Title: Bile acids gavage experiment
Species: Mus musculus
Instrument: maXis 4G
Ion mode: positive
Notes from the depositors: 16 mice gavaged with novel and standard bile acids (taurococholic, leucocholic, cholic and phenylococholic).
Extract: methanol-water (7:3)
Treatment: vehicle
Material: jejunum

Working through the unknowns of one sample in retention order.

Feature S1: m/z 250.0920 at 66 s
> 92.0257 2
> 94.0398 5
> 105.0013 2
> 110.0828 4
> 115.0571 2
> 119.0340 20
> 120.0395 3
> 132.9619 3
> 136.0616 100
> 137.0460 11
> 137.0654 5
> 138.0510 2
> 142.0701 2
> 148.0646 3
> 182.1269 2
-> Ion formula probably C10H12N5O3+. A better scan would help confirm this.
Candidates for C10H11N5O3 [M+H]+, with the chance of each: Nc1ncnc2c1ncn2C1OC(CO)C2OC21 0.07 | 3-(6-aminopurin-9-yl)-2-oxabicyclo[3.1.0]hexane-4,6-diol, Nc1ncnc2c1ncn2C1OC2C(O)C2C1O 0.03 | none of these 0.90
Peaks: 94.0398: C4H4N3+ | 136.0616: C5H6N5+ | 137.0460: C5H5N4O+

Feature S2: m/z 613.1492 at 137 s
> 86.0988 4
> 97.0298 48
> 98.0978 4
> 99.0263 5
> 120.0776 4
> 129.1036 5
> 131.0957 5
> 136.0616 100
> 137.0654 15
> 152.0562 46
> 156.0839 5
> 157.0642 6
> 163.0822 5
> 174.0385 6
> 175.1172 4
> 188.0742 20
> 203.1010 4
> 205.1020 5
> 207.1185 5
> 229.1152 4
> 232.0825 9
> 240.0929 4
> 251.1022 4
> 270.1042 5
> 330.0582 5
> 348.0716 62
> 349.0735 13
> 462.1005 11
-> C20H26N10O11P+; most likely C20H25N10O11P as [M+H]+. No structure assigned.
Candidates for C20H25N10O11P [M+H]+, with the chance of each: Nc1nc2c(ncn2C2OC(CO)C(OP(=O)(O)OCC3OC(n4cnc5c(N)ncnc54)C(O)C3O)C2O)c(=O)[nH]1 0.14 | Nc1nc2c(ncn2C2OC(CO)C(O)C2OP(=O)(O)OCC2OC(n3cnc4c(N)ncnc43)C(O)C2O)c(=O)[nH]1 0.10 | Nc1nc2c(ncn2C2OC(COP(=O)(O)OC3C(CO)OC(n4cnc5c(N)ncnc54)C3O)C(O)C2O)c(=O)[nH]1 0.08 | none of these 0.68
Peaks: 120.0776: C3H10N3O2+ | 136.0616: C5H6N5+ | 163.0822: C4H11N4O3+

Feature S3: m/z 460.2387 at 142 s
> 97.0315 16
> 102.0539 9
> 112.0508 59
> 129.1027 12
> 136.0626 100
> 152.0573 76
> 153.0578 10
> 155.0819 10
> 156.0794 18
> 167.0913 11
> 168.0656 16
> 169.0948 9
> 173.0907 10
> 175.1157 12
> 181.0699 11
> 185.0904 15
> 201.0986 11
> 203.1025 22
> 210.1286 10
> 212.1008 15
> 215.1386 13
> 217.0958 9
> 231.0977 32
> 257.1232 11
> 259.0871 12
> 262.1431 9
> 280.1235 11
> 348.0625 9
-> Small ions: 168.0656 C8H10NO3+, 129.1027 C6H13N2O+.

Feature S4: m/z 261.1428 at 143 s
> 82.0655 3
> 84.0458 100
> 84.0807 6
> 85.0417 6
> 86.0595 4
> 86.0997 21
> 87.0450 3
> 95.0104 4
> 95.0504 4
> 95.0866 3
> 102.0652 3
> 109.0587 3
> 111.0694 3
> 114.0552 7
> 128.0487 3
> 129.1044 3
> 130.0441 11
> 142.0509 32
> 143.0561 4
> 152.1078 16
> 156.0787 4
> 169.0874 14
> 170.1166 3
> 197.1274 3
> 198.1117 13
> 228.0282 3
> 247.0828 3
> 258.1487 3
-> Ion formula C11H21N2O5+; adduct and structure open. A better scan would help confirm this.

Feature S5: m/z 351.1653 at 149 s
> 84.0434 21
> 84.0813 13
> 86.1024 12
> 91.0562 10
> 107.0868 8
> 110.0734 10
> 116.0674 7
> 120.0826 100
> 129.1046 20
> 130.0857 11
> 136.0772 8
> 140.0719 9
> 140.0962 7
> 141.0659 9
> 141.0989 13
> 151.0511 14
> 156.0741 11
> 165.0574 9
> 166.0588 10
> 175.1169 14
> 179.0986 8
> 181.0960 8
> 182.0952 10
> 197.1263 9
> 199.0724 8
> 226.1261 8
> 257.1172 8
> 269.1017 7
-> Small ions: 141.0659 C6H9N2O2+, 84.0813 C5H10N+.

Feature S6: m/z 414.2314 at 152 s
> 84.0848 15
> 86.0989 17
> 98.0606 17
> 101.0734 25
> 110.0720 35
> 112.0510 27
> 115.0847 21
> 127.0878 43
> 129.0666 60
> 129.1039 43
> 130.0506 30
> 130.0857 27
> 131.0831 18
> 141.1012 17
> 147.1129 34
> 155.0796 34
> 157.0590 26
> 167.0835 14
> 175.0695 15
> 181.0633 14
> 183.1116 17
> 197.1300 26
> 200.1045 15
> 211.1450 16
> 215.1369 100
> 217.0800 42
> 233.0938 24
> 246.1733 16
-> Ion formula probably C18H32N5O6+. A better scan would help confirm this.
Peaks: 98.0606: C5H8NO+ | 110.0720: C5H8N3+ | 112.0510: C4H6N3O+ | 129.0666: C5H9N2O2+ | 130.0506: C5H8NO3+ | 130.0857: C6H12NO2+ | 147.1129: C6H15N2O2+ | 155.0796: C5H9N5O+• | 181.0633: C11H7N3+• | 183.1116: C7H13N5O+• | 211.1450: C11H19N2O2+ | 217.0800: C6H11N5O4+• | 246.1733: C15H22N2O+•

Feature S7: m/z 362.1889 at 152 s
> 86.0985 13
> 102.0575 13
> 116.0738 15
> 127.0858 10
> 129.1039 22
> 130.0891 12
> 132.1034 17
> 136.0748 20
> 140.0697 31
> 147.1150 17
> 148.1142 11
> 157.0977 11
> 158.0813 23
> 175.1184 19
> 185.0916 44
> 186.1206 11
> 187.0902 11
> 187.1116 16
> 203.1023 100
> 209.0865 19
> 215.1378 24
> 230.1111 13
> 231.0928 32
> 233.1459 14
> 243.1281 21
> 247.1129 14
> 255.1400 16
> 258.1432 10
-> Ion formula C15H28N3O7+; adduct and structure open. A better scan would help confirm this.

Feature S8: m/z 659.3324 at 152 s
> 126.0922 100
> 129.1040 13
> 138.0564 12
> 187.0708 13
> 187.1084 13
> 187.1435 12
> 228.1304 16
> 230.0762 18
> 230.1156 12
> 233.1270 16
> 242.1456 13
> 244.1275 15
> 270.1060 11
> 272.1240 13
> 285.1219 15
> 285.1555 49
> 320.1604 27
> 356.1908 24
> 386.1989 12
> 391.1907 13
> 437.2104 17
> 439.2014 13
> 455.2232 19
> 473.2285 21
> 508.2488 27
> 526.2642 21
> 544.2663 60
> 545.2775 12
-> Ion formula probably C27H47N8O11+. This spectrum alone may not be enough to confirm it.
Peaks: 126.0922: C7H12NO+ | 187.0708: C7H11N2O4+ | 187.1084: C8H15N2O3+ | 187.1435: C9H19N2O2+ | 228.1304: C5H18N5O5+ | 230.1156: C10H12N7+ | 242.1456: C6H20N5O5+ | 244.1275: C8H16N6O3+• | 356.1908: C14H30NO9+ | 386.1989: C11H28N7O8+ | 437.2104: C14H29N8O8+ | 544.2663: C26H36N6O7+•

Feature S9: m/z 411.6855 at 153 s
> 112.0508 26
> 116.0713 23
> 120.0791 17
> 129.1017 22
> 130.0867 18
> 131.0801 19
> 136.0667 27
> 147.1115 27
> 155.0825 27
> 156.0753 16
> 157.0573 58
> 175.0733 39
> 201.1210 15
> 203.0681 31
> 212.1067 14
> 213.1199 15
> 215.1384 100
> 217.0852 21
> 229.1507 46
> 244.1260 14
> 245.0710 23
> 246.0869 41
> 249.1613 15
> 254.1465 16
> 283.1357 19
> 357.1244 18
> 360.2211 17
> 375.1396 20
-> Small ions: 130.0867 C6H12NO2+, 116.0713 C5H10NO2+.

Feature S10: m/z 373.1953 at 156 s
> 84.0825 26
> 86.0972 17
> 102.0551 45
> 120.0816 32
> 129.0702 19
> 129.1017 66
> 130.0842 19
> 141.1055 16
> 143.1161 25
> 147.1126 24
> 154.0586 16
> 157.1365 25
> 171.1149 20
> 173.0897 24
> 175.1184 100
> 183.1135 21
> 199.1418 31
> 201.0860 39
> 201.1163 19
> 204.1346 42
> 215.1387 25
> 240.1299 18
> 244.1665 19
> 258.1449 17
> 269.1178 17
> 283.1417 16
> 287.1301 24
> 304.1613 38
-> Ion formula probably C17H29N2O7+. Another ion of the same compound would help confirm this.

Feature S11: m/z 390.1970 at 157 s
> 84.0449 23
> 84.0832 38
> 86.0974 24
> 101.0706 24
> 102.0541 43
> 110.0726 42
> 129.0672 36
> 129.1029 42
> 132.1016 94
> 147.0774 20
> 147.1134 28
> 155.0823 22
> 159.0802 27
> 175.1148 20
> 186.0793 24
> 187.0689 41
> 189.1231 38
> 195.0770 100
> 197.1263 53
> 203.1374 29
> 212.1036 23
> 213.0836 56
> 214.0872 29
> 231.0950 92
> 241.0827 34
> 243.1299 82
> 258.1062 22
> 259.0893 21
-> Small ions: 129.1029 C6H13N2O+, 101.0706 C4H9N2O+, 84.0449 C4H6NO+.

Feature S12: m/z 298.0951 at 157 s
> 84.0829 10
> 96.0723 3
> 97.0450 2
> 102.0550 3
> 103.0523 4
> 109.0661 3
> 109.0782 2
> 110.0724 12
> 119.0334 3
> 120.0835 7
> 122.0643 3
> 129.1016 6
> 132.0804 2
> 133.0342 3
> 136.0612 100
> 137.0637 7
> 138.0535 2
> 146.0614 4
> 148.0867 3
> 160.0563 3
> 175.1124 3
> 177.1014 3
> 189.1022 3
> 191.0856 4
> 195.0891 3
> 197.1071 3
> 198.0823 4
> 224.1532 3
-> Likely 5'-methylthioadenosine, CSCC1OC(n2cnc3c(N)ncnc32)C(O)C1O or a close isomer (C11H15N5O3S, [M+H]+).
Candidates for C11H15N5O3S [M+H]+, with the chance of each: 5'-methylthioadenosine, CSCC1OC(n2cnc3c(N)ncnc32)C(O)C1O 0.36 | none of these 0.64
Peaks: 129.1016: C6H13N2O+ | 136.0612: C5H6N5+

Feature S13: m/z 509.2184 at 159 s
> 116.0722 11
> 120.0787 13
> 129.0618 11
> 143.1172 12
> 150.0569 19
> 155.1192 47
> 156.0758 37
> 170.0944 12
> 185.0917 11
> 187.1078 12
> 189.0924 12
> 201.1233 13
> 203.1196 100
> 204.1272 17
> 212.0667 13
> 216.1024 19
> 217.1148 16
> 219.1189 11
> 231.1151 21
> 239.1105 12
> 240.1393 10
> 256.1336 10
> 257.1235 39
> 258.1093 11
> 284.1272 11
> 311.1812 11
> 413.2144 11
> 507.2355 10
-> No annotation.

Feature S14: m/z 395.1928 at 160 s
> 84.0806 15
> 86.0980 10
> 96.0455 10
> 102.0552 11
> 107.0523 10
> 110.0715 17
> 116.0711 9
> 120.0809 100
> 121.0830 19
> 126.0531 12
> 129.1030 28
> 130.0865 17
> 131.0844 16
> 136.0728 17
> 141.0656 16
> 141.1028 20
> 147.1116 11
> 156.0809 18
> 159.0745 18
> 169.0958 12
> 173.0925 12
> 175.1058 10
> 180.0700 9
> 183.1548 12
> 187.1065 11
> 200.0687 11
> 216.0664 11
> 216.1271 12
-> Small ions: 156.0809 C11H10N+, 141.1028 C7H13N2O+, 141.0656 C6H9N2O2+, 130.0865 C6H12NO2+, 129.1030 C6H13N2O+, 120.0809 C8H10N+, 116.0711 C5H10NO2+, 102.0552 C4H8NO2+, 84.0806 C5H10N+.

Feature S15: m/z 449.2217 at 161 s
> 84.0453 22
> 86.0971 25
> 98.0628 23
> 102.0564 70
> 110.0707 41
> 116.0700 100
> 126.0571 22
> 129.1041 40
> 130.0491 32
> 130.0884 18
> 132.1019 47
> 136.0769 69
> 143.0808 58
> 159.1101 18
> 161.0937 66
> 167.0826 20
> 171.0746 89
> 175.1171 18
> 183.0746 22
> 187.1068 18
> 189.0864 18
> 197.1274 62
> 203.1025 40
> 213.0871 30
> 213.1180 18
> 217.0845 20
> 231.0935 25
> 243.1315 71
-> C18H33N4O9+; most likely C18H32N4O9 as [M+H]+. No structure assigned. A better scan would help confirm this.
Candidates for C18H32N4O9 [M+H]+, with the chance of each: CC(C)CC(NC(=O)C(CCC(=O)O)NC(=O)C(NC(=O)C(N)CO)C(C)O)C(=O)O (in silico) 0.09 | CCC(C)C(NC(=O)C(CCC(=O)O)NC(=O)C(NC(=O)C(N)CO)C(C)O)C(=O)O (in silico) 0.04 | none of these 0.87
Peaks: 84.0453: C4H6NO+ | 86.0971: C5H12N+ | 110.0707: C5H8N3+ | 116.0700: C5H10NO2+ | 130.0491: C5H8NO3+ | 132.1019: C6H14NO2+ | 143.0808: C6H11N2O2+ | 187.1068: C8H15N2O3+ | 189.0864: C7H13N2O4+ | 203.1025: C8H15N2O4+ | 213.0871: C9H13N2O4+ | 217.0845: C11H11N3O2+• | 231.0935: C4H15N4O7+
